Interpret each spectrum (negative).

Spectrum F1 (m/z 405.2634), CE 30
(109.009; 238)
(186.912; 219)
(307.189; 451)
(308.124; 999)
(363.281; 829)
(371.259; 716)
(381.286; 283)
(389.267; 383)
Ion formula C24H37O5-; adduct and structure open. A better scan would help confirm this. Much of the strong signal is not assigned to this ion. It comes off at 4.7 min.

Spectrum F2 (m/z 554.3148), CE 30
(164.071; 37) (C9H10NO2-)
(180.067; 6) (C9H10NO3-)
(554.317; 999) (C29H48NO7S- precursor)
Best ion formula, uncertain: C29H48NO7S-. Another ion of the same compound would help confirm this. It comes off at 4.7 min.

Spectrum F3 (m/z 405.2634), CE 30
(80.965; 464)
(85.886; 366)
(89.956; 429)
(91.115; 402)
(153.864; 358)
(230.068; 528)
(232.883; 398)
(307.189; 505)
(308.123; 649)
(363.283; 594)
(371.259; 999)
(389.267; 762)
Ion formula C24H37O5-; adduct and structure open. Another ion of the same compound would help confirm this. Much of the strong signal is not assigned to this ion. It comes off at 4.7 min.

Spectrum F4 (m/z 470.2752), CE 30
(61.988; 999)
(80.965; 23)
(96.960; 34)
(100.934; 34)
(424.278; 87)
Best ion formula, uncertain: C24H40NO8-. A better scan would help confirm this. It comes off at 4.7 min.

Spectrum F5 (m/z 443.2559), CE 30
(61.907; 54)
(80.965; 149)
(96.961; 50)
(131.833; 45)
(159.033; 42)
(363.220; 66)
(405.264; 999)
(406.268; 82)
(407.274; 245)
Ion formula C24H40ClO5-; adduct and structure open. A better scan would help confirm this. Much of the strong signal is not assigned to this ion. It comes off at 4.7 min.

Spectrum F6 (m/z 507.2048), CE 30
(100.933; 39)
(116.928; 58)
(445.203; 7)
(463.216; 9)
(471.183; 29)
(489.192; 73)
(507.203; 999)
Neutral losses: 2 H2O to 471.183, CO2 to 463.216. It comes off at 4.7 min.

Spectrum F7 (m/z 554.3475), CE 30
(164.071; 999) (C9H10NO2-)
(404.279; 126) (C24H38NO4-)
Likely Phe-CA, CC(CCC(=O)NC(Cc1ccccc1)C(=O)O)C1CCC2C3C(O)CC4CC(O)CCC4(C)C3CC(O)C12C or a close isomer (C33H49NO6, [M-H]-). Likely class: Steroids and steroid derivatives. The spectrum may be mixed. It comes off at 4.7 min.

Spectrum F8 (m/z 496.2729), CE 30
(73.029; 11) (C3H5O2-)
(87.009; 16) (C3H3O3-)
(88.004; 7) (C2H2NO3-)
(89.024; 7) (C3H5O3-)
(496.272; 999) (C26H42NO6S- precursor)
Best ion formula, uncertain: C26H42NO6S-. Another ion of the same compound would help confirm this. It comes off at 4.7 min.

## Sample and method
Species: Mus musculus
Instrument: Thermo Orbitrap Exploris 120
Material: ileal contents
Extract: 80% methanol-water
Time: 8 weeks
Strain: C57BL/6J
Dose: 0 mg/kg
Treatment: saline control (gavage)
Project: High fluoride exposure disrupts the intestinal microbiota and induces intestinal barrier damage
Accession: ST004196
